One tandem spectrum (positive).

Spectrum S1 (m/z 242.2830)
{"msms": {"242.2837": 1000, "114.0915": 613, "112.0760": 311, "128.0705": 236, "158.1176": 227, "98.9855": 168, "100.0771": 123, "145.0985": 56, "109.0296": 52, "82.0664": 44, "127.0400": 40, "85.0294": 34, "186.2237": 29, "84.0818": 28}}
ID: Tentative composition C16H36N+. A better scan would help confirm this. Much of the strong signal is not assigned to this ion. Retention 0.3 min.

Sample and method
Source: Homo sapiens
Acquired on: Q Exactive
Study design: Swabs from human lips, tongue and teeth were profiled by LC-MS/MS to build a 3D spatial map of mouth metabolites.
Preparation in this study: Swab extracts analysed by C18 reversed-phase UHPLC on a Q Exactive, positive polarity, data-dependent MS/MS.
Material: mouth swab
Method: C18 RP-UHPLC, Q Exactive, positive mode
Project: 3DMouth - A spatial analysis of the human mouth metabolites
Tags: Human, Swab, Mouth, Teeth
Repository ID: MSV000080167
